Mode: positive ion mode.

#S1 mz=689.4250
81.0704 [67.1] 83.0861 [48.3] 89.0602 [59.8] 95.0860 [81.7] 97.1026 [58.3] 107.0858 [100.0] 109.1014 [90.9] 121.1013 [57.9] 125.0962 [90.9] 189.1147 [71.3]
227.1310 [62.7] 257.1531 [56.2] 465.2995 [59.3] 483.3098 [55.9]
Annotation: Small ions: 109.1014 C8H13+, 107.0858 C8H11+, 95.0860 C7H11+. Formula: undetermined. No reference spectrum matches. It comes off at 5.2 min.

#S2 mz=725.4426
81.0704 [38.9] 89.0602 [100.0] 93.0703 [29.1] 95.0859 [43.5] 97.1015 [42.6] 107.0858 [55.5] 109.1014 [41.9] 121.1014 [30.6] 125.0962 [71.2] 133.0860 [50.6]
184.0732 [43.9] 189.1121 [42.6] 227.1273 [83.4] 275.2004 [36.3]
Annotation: Small ions: 133.0860 C6H13O3+, 107.0858 C8H11+, 89.0602 C4H9O2+. Formula: undetermined. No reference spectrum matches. It comes off at 5.2 min.

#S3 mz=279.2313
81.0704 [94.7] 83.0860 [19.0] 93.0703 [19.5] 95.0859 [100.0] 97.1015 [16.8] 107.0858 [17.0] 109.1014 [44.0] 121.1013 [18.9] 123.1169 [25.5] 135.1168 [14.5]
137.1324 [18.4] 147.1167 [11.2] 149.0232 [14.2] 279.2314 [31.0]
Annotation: Probably FA 18:3, C18H30O2, as [M+H]+. Confidence 0.82. It comes off at 5.3 min.

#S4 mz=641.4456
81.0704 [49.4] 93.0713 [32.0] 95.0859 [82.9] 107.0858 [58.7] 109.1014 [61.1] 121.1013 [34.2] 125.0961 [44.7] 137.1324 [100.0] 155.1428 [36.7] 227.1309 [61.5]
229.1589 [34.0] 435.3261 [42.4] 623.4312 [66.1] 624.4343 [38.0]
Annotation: Tentatively CCCCCCCCCCCC(=O)OCCOCCOCCOCCOCCOCCOCCOCCOCCOCCO or a related isomer (C32H64O12, [M+H]+). This scan alone may not settle the call. Confidence 0.63. It comes off at 5.2 min.
Ranked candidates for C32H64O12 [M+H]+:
- CCCCCCCCCCCC(=O)OCCOCCOCCOCCOCCOCCOCCOCCOCCOCCO, p=0.63
- other, p=0.37

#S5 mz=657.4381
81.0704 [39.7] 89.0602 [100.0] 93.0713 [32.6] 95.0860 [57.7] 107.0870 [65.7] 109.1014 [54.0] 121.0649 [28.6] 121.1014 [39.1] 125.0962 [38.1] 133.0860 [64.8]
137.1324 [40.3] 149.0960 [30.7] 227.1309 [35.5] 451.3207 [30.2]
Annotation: Ion formula probably C32H65O13+. This scan alone may not settle the call. Confidence 0.58. It comes off at 5.3 min.
Ranked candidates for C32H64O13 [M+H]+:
- CCCCCCCCCC(=O)OCCOCCOCCOCCOCCOCCOCCOCCOCCOCCOCCO, p=0.38
- other, p=0.62

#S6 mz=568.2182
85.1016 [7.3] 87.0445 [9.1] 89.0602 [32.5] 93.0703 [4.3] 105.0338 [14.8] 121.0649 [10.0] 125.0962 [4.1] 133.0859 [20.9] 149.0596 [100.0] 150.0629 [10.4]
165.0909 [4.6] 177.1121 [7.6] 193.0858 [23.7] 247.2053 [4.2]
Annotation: Peaks explained: 149.0596 C9H9O2+, 89.0602 C4H9O2+. Likely formula C30H30O10 ([M+NH4]+, ion C30H34NO10+). Confidence 0.87. It comes off at 5.3 min.
Ranked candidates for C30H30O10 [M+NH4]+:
- O=C(OCCOCCOC(=O)c1ccccc1C(=O)OCCOCCOC(=O)c1ccccc1)c1ccccc1 (in silico), p=0.18
- other, p=0.82

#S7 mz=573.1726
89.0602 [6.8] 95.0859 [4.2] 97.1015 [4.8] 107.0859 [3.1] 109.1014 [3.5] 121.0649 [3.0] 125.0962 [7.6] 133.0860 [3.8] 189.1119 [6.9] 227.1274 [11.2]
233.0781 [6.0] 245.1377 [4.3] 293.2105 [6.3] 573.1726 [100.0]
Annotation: Likely formula C30H30O10 ([M+Na]+, ion C30H30NaO10+). Another ion of the same compound would help confirm this. Confidence 0.84. It comes off at 5.3 min.

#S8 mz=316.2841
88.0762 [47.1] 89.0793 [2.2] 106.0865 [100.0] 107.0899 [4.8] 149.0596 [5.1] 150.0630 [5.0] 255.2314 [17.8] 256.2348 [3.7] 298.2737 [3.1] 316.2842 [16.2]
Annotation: Fragments: 106.0865 C4H12NO2+, 88.0762 C4H10NO+. Tentatively N,N-bis(2-hydroxyethyl)tetradecanamide, CCCCCCCCCCCCCC(=O)N(CCO)CCO or a related isomer (C18H37NO3, [M+H]+). Likely class: Fatty Acyls. Confidence 0.64. It comes off at 5.3 min.
Ranked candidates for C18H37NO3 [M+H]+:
- N,N-bis(2-hydroxyethyl)tetradecanamide, CCCCCCCCCCCCCC(=O)N(CCO)CCO, p=0.64
- other, p=0.36

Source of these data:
Listed for the study as a whole: Homo sapiens, environmental samples
Mass spectrometer: Orbitrap (Q-Exactive)
Study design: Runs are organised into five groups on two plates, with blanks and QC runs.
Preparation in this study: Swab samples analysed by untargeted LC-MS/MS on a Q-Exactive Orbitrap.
Material: swab
Repository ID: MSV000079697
